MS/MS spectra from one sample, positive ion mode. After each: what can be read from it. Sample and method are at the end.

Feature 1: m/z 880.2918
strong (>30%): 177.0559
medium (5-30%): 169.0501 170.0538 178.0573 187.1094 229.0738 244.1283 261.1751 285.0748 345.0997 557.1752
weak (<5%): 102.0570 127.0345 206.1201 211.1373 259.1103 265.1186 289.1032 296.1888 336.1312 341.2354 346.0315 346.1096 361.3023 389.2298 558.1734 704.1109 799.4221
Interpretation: Composition C40H50NO21+; not identified further. This scan alone may not settle the call. Estimated probability 0.91. Retention 318 s.
Peak assignments: m/z 169.0501 C8H9O4+; m/z 177.0559 C10H9O3+; m/z 285.0748 C16H13O5+; m/z 289.1032 C23H13+; m/z 557.1752 C21H33O17+

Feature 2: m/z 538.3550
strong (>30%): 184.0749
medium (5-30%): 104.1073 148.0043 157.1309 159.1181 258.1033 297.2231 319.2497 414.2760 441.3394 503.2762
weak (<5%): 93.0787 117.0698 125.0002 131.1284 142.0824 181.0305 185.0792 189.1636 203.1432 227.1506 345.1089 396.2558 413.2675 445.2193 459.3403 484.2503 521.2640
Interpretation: Ion formula probably C26H53NO8P+. Estimated probability 0.56. Retention 339 s.
Peak assignments: m/z 104.1073 C5H14NO+; m/z 117.0698 C9H9+; m/z 159.1181 C12H15+; m/z 189.1636 C14H21+; m/z 319.2497 C17H35O5+

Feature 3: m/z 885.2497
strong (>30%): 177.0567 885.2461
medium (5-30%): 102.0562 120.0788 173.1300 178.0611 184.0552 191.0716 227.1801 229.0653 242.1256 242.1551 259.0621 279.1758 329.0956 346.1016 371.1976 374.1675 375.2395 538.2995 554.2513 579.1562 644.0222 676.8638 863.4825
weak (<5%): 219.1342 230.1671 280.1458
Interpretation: Likely COc1cc(C=CC(=O)OCC2OC(COC(C)=O)(OC3OC(COC(C)=O)C(OC(C)=O)C(O)C3OC(C)=O)C(OC(=O)C=Cc3ccc(O)c(OC)c3)C2O)ccc1O or a close isomer (C40H46O21, [M+Na]+). Likely class: Carboxylic acids and derivatives. This ion alone may not settle the call. Estimated probability 0.85. Retention 318 s.
Peak assignments: m/z 177.0567 C10H9O3+; m/z 191.0716 C11H11O3+; m/z 219.1342 C12H20NaO2+; m/z 227.1801 C17H23+; m/z 229.0653 C17H9O+; m/z 259.0621 C14H11O5+; m/z 279.1758 C20H23O+; m/z 885.2461 C40H46NaO21+ precursor

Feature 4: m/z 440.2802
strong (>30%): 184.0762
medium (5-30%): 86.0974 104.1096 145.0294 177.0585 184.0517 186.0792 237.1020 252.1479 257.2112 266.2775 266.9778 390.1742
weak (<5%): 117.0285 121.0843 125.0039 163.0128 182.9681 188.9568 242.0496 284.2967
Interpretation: Probably LPC 12:0, C20H42NO7P, as [M+H]+. This scan alone may not settle the call. Estimated probability 0.87. Retention 330 s.
Peak assignments: m/z 86.0974 C5H12N+; m/z 121.0843 C5H13O3+; m/z 145.0294 C9H5O2+; m/z 182.9681 C3H4O7P+; m/z 184.0762 C12H10NO+; m/z 257.2112 C15H29O3+; m/z 284.2967 C18H38NO+

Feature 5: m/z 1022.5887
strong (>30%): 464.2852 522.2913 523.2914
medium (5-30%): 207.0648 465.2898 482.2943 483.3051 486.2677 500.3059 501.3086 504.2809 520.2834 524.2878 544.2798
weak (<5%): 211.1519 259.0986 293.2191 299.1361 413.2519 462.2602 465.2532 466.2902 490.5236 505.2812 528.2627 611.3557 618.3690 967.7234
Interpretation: Ion formula probably C52H90N2NaO12S2+. The selected precursor is its M+1 isotope peak. Retention 304 s.

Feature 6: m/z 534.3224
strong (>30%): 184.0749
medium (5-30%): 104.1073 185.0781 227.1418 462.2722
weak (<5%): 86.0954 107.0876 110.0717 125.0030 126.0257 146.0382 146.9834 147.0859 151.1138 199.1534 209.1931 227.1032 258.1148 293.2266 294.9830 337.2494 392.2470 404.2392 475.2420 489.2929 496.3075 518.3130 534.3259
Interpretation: Ion formula probably C24H50NNaO8P+. This ion alone may not settle the call. Estimated probability 0.61. Retention 333 s.
Peak assignments: m/z 104.1073 C5H14NO+; m/z 475.2420 C21H41NaO8P+ loss of C3H9N

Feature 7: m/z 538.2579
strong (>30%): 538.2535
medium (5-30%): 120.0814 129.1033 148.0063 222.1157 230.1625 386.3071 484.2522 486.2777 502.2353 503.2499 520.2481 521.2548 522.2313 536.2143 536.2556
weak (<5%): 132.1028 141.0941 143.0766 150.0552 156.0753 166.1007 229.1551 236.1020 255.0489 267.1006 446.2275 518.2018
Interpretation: Ion formula probably C26H45KNO6S+. This ion alone may not settle the call. Estimated probability 0.65. Retention 302 s.
Peak assignments: m/z 120.0814 C8H10N+; m/z 132.1028 C6H14NO2+; m/z 148.0063 C4H6NO3S+; m/z 150.0552 C8H8NO2+; m/z 166.1007 C8H17KN+; m/z 222.1157 C9H20NO3S+; m/z 236.1020 C11H19KNO2+; m/z 255.0489 C15H11O2S+; m/z 446.2275 C23H37KNO5+ loss of C3H8OS; m/z 484.2522 C23H43KNO5S+ loss of C3H2O; m/z 502.2353 C26H41KNO4S+ loss of 2 H2O; m/z 520.2481 C26H43KNO5S+ loss of H2O; m/z 522.2313 C25H41KNO6S+ loss of CH4

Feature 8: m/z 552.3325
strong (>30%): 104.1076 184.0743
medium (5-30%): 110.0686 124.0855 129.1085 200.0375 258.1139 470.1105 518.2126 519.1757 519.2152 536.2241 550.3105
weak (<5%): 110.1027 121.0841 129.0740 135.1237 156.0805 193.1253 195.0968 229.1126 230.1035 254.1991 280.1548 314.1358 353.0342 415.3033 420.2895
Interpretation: Tentatively the lipid LPC 18:2;O2 (C26H50NO9P, [M+H]+). This scan alone may not settle the call. Estimated probability 0.70. Retention 304 s.
Peak assignments: m/z 104.1076 C5H14NO+; m/z 121.0841 C5H13O3+; m/z 156.0805 C11H10N+; m/z 258.1139 C15H16NO3+; m/z 280.1548 C15H22NO4+; m/z 415.3033 C23H43O6+; m/z 420.2895 C21H43NO5P+

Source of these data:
Species: Mus musculus
MS platform: maXis
Preparation in this study: Frozen tissue extracted with methanol-water (7:3), sulfadimethoxine internal standard; reverse phase C18 LC, ESI positive, maXis Impact HD QTOF.
Sample: background: antibiotic treated (ampicillin, vancomycin, neomycin, metronidazole); health: healthy; material: stomach; method: C18 reverse phase, ESI positive, maXis Impact HD; extract: methanol-water (7:3); treatment: gavage of Glycocholic acid
Title: Antibiotic Mice All Tissue
Keywords: Antibiotics, Bile Acids, Mice tissue
